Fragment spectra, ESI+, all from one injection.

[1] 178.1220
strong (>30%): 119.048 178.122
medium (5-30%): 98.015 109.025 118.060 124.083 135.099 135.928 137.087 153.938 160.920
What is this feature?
Best ion formula, uncertain: C11H16NO+. Confidence 0.73. RT 12.6 min.
Annotated peaks: 119.048 = C8H7O+ (loss of C3H9N); 178.122 = C11H16NO+ (precursor)

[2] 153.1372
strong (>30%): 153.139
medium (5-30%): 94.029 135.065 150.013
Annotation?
Best ion formula, uncertain: C9H17N2+. A better scan would help confirm this. RT 12.4 min.

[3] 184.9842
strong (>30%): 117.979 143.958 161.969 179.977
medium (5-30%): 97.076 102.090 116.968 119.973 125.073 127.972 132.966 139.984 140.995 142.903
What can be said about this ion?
Likely inorganic or metal-containing ion. Confidence 0.80. RT 12.6 min.

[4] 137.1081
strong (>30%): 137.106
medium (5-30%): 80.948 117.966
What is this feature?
Best ion formula, uncertain: C8H13N2+. A better scan would help confirm this. RT 12.7 min.

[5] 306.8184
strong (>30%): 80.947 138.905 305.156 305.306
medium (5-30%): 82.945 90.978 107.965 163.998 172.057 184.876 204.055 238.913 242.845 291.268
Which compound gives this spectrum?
Likely inorganic or metal-containing ion. A better scan would help confirm this. Confidence 0.78. RT 12.7 min.

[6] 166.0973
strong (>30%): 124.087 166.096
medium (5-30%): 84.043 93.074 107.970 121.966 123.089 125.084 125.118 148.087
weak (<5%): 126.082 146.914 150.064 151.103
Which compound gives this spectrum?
Best ion formula, uncertain: C8H12N3O+. A better scan would help confirm this. Confidence 0.78. RT 12.5 min.
Possible structures for C8H11N3O [M+H]+ (probability): N-(2,5-dimethylpyrimidin-4-yl)acetamide, CC(=O)Nc1nc(C)ncc1C (in silico) 6%; CC(=O)Nc1cnc(C)nc1C (in silico) 3%; CC(=O)Nc1nc(C)cnc1C (in silico) 3%; none of these 88%
Annotated peaks: 84.043 = C4H6NO+ (loss of C4H6N2); 124.087 = C6H10N3+ (loss of C2H2O); 148.087 = C8H10N3+ (loss of H2O); 166.096 = C8H12N3O+ (precursor)

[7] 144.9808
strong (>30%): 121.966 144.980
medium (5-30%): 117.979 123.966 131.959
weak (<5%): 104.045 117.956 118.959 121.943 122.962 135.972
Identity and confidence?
Likely inorganic or metal-containing ion. Confidence 0.80. RT 12.3 min.

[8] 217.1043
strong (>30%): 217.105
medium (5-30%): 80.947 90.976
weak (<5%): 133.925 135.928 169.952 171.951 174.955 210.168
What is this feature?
Likely inorganic or metal-containing ion. A better scan would help confirm this. Confidence 0.77. RT 12.5 min.

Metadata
Organism or sample type: Mus musculus
Mass spectrometer: maXis
Preparation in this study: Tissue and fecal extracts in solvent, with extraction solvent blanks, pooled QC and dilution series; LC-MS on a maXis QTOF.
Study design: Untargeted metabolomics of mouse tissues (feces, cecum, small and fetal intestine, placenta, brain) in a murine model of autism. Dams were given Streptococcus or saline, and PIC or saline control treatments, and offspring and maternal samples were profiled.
Data set: CalTech murine model autism study
